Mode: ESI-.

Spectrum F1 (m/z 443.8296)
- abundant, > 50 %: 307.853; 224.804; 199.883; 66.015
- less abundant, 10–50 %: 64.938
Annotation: Likely inorganic or metal-containing ion. tR 2.2 min. Energy setting: 40.

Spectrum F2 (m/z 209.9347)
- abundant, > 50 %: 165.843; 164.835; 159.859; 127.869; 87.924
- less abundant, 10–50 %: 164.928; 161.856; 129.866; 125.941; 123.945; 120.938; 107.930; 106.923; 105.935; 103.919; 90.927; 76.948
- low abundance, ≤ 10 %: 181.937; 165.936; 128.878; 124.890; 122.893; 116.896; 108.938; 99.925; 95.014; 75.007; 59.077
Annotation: Likely inorganic or metal-containing ion. The spectrum may be mixed. tR 2.2 min. Energy setting: 40.

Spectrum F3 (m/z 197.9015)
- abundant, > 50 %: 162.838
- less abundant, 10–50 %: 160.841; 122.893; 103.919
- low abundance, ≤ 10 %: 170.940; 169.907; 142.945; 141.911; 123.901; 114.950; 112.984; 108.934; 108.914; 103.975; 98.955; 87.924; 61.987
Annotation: Likely inorganic or metal-containing ion. The spectrum may be mixed. tR 2.1 min. Energy setting: 40.

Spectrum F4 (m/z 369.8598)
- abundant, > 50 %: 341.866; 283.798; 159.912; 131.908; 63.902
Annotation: Likely inorganic or metal-containing ion. tR 2.3 min. Energy setting: 40.

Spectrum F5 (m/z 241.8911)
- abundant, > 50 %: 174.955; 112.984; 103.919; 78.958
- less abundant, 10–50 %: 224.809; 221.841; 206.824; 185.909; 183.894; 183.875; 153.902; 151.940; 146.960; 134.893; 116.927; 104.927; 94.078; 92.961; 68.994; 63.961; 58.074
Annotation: Likely inorganic or metal-containing ion. The spectrum may be mixed. tR 2.3 min. Energy setting: 40.

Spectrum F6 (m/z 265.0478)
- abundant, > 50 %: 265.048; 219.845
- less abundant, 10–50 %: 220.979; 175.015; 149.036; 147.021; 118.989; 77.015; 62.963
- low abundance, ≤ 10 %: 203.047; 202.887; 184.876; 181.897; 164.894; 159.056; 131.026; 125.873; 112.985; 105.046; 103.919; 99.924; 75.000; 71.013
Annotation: Ion C9H14O7P-, likely [M-H]- of C9H15O7P; structure open. tR 2.3 min. Energy setting: 40.

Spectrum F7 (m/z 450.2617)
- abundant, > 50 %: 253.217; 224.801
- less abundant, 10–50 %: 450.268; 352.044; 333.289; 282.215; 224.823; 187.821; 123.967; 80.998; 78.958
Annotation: Likely the lipid LPE 16:1 (C21H42NO7P, [M-H]-). tR 2.3 min. Energy setting: 40.

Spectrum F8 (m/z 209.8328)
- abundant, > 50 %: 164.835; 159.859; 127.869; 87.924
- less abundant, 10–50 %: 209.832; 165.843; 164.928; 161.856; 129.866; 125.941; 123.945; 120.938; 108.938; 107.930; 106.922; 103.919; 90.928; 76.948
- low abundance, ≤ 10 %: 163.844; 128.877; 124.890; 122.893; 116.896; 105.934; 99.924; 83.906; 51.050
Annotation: Likely inorganic or metal-containing ion. tR 2.2 min. Energy setting: 40.

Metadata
Species: Edwardsiella tarda
MS platform: Agilent 6470A
Material: Bacterial cells
Treatment: control (no arginine)
Time: 5 h
Strain: ATCC 15947
Medium: M9 minimal medium
Sample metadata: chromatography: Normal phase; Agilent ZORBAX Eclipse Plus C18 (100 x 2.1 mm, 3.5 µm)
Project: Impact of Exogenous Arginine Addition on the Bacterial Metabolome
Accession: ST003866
